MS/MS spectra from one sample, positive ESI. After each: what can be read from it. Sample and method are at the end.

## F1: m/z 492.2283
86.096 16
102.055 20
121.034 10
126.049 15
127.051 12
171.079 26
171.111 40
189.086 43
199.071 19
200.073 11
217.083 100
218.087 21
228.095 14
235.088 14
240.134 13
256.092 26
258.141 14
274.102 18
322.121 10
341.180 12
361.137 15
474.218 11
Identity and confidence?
Ion C19H34N5O10+, likely [M+H]+ of C19H33N5O10; structure open. Class: Polypeptides. Confidence 0.94. It comes off at 0.6 min.
Fragment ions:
- m/z 474.218 C19H32N5O9+ (H2O lost)
- m/z 322.121 C6H20N5O10+
- m/z 274.102 C10H16N3O6+
- m/z 258.141 C6H20N5O6+
- m/z 256.092 C10H14N3O5+
- m/z 240.134 C11H18N3O3+
- m/z 199.071 C8H11N2O4+
- m/z 171.079 C10H9N3+•
- m/z 102.055 C4H8NO2+
- m/z 86.096 C5H12N+

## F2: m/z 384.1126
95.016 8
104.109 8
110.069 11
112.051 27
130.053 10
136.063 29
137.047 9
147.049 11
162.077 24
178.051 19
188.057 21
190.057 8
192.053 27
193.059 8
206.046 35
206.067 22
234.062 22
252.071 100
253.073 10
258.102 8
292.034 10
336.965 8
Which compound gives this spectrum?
Likely S-N6-succinyladenosine, O=C(O)CC(Nc1ncnc2c1ncn2C1OC(CO)C(O)C1O)C(=O)O (C14H17N5O8, [M+H]+). A better scan would help confirm this. Confidence 0.74. It comes off at 1.0 min.
Fragment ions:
- m/z 234.062 C9H8N5O3+
- m/z 206.067 C8H8N5O2+
- m/z 192.053 C9H8N2O3+•
- m/z 188.057 C8H6N5O+
- m/z 162.077 C7H8N5+
- m/z 136.063 C7H8N2O+•
- m/z 112.051 C4H6N3O+
Candidates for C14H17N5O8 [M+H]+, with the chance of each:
- 74% S-N6-succinyladenosine, O=C(O)CC(Nc1ncnc2c1ncn2C1OC(CO)C(O)C1O)C(=O)O
- 26% other

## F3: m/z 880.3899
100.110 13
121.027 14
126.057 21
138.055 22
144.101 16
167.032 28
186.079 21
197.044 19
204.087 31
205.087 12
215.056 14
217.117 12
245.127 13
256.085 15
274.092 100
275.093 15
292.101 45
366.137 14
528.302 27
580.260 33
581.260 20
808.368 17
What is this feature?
Low-mass fragments fit 138.055 C7H8NO2+. It comes off at 1.8 min.

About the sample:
Species: Mus musculus
Mass spectrometer: impact
Genotype: ApoE knockout
Material: feces
Study: ApoE-Knockout Mice Hypoxia Antibiotics
